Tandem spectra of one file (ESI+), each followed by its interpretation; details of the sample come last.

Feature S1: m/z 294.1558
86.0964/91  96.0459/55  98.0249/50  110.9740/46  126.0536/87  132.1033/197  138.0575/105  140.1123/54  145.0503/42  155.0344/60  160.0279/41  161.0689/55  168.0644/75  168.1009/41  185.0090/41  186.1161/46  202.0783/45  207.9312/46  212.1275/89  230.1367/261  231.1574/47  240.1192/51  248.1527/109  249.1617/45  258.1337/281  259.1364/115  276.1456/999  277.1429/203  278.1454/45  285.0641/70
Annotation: Likely formula C12H23NO7 ([M+H]+, ion C12H24NO7+). (p = 0.84). tR 31 s.
Peaks:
86.0964: C5H12N+
96.0459: C5H6NO+ (loss of C7H18O6)
98.0249: C4H4NO2+ (loss of C8H20O5)
132.1033: C6H14NO2+ (loss of C6H10O5)
145.0503: C6H9O4+ (loss of C6H15NO3)
155.0344: C7H7O4+ (loss of C5H17NO3)
212.1275: C11H18NO3+ (loss of CH6O4)
258.1337: C12H20NO5+ (loss of 2 H2O)
276.1456: C12H22NO6+ (loss of H2O)

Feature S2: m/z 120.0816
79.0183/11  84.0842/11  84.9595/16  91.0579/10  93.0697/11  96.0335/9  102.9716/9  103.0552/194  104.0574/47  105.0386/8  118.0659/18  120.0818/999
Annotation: Composition C8H10N+; not identified further. A better scan would help confirm this. (p = 0.96). tR 68 s.
Peaks:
93.0697: C7H9+ (loss of HCN)
103.0552: C8H7+ (loss of NH3)
120.0818: precursor

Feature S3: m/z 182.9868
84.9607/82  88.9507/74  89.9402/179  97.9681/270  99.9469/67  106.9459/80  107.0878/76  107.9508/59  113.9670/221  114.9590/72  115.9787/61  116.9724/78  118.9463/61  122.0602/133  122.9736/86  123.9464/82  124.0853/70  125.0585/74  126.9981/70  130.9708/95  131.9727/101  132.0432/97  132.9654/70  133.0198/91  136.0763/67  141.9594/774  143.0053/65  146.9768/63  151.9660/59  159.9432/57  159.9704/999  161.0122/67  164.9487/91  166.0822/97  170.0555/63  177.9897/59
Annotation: Reads as inorganic or metal-containing ion. A better scan would help confirm this. (p = 0.78). tR 85 s.

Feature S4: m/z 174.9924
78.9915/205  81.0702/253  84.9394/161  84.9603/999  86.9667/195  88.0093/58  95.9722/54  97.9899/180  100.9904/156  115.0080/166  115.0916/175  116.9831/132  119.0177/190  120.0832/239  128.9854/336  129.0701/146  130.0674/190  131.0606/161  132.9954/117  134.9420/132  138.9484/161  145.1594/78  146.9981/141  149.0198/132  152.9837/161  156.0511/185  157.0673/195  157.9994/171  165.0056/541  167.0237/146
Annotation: Neutral losses: CO to 146.9981. tR 101 s.

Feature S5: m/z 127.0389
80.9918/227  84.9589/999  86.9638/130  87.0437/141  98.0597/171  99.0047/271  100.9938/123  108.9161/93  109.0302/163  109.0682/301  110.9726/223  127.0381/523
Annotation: Best ion formula, uncertain: C6H7O3+. A better scan would help confirm this. Some main peaks are unassigned, so the spectrum may be mixed. tR 104 s.

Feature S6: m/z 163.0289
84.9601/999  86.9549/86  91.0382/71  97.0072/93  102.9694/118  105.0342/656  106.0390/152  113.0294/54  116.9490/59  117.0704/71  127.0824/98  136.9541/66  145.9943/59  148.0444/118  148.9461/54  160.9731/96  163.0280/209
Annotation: Reads as inorganic or metal-containing ion. (p = 0.80). tR 140 s.

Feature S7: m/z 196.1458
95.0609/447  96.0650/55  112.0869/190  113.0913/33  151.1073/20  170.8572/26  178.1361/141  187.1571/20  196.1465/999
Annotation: Likely formula C10H17N3O ([M+H]+, ion C10H18N3O+). A better scan would help confirm this. (p = 0.91). tR 150 s.
Peaks:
95.0609: C5H7N2+ (loss of C5H11NO)
112.0869: C5H10N3+ (loss of C5H8O)
196.1465: precursor
Chance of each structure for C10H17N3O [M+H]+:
N-[2-(1H-imidazol-4-yl)ethyl]-3-methylbutanamide, CC(C)CC(=O)NCCc1c[nH]cn1: 7%
N-[2-(1H-imidazol-5-yl)ethyl]pentanamide, CCCCC(=O)NCCc1cnc[nH]1 (in silico): 3%
not listed: 90%

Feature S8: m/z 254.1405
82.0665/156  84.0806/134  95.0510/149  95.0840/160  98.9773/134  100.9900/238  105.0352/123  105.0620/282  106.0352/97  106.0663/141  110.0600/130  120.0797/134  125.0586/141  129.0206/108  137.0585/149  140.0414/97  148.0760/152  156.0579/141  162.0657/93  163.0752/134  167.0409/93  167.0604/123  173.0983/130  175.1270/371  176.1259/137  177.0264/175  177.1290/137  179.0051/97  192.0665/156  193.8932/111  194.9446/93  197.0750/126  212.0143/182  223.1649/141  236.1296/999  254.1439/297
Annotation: Best ion formula, uncertain: C13H20NO4+. tR 154 s.

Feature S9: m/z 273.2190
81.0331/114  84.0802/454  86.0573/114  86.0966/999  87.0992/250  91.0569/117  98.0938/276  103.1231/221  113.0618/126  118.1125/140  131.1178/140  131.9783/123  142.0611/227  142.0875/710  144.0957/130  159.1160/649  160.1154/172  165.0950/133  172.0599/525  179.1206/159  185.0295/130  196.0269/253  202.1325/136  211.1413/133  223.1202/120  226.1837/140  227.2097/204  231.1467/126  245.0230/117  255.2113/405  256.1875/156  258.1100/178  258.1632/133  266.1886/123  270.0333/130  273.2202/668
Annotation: Likely formula C14H28N2O3 ([M+H]+, ion C14H29N2O3+). tR 159 s.

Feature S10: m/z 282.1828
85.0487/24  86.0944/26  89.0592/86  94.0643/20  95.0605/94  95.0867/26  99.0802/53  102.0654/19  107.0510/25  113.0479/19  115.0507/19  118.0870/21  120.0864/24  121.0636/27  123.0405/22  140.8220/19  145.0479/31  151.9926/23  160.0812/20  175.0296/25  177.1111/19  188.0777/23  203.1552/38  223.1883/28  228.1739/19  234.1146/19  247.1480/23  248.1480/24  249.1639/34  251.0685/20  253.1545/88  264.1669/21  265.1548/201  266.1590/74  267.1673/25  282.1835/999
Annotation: Likely formula C14H23N3O3 ([M+H]+, ion C14H24N3O3+). (p = 0.86). tR 161 s.
Peaks:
94.0643: C6H8N+ (loss of C8H16N2O3)
95.0605: C5H7N2+ (loss of C9H17NO3)
95.0867: C7H11+ (loss of C7H13N3O3)
99.0802: C6H11O+ (loss of C8H13N3O2)
115.0507: C4H7N2O2+ (loss of C10H17NO)
118.0870: C5H12NO2+ (loss of C9H12N2O)
121.0636: C6H7N3+•
203.1552: C13H19N2+ (loss of CH5NO3)
253.1545: C13H21N2O3+ (loss of CH3N)
265.1548: C14H21N2O3+ (loss of NH3)
282.1835: precursor

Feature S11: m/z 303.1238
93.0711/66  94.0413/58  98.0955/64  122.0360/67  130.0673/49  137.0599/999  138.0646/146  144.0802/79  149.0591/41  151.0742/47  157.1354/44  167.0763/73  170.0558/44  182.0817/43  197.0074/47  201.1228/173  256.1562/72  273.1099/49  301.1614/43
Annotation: Likely formula C17H18O5 ([M+H]+, ion C17H19O5+). (p = 0.85). tR 165 s.
Peaks:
93.0711: C7H9+
137.0599: C8H9O2+ (loss of C9H10O3)
149.0591: C9H9O2+ (loss of C8H10O3)
Chance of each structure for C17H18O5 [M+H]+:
COc1ccc(CCC(=O)c2c(O)cc(C)cc2O)cc1O: 8%
Griffithane D, COC1=CC(=O)C(CCCc2ccc(O)c(OC)c2)=CC1=O: 3%
not listed: 89%

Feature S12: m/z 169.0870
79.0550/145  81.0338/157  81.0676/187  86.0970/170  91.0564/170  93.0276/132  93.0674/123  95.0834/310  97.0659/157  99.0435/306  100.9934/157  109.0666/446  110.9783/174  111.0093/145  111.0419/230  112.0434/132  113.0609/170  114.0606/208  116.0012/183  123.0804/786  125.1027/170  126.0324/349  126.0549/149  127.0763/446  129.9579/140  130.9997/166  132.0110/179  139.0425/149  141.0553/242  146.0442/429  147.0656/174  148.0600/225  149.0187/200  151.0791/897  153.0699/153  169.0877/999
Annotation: Neutral losses: C2H4 to 141.0553, C2H2O to 127.0763, CH2O2 to 123.0804, C2H4O2 to 109.0666. By mass alone: 127.0763 C7H11O2+, 113.0609 C6H9O2+, 97.0659 C6H9O+, 79.0550 C6H7+. tR 168 s.

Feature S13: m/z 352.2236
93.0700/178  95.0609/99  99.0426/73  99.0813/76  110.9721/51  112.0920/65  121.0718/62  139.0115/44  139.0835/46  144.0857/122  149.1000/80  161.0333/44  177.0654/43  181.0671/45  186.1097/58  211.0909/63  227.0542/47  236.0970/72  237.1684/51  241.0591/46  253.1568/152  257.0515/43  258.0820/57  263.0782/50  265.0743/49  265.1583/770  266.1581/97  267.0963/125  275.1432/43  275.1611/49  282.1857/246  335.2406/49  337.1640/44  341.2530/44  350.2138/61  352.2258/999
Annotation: By mass alone: 99.0813 C6H11O+, 95.0609 C5H7N2+, 93.0700 C7H9+. Formula candidates: C18H30N3O4+ (50% of fragment height). tR 180 s.

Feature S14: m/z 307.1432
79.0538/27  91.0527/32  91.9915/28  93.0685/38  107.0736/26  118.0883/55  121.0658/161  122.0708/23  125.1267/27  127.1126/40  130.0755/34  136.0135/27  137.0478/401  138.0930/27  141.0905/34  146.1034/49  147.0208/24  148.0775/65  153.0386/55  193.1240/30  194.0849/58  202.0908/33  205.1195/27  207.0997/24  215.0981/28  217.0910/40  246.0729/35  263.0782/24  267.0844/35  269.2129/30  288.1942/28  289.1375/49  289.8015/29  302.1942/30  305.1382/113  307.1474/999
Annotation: By mass alone: 138.0930 C8H12NO+, 121.0658 C8H9O+. tR 181 s.

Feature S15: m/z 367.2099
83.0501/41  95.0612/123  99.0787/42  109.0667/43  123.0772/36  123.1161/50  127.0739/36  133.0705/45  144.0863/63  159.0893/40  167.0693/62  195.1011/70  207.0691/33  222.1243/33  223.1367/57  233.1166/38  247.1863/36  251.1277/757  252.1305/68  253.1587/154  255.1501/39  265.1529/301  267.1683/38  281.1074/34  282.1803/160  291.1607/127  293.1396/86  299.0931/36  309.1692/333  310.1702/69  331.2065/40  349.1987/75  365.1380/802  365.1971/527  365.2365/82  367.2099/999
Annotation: Best ion formula, uncertain: C18H32NaO6+. A better scan would help confirm this. tR 186 s.

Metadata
Species: Homo sapiens
Instrument: maXis
Clinical group: vaginal birth
Extract: 90% EtOH
Treatment: antibiotic use within <6 months
Material: stool
Data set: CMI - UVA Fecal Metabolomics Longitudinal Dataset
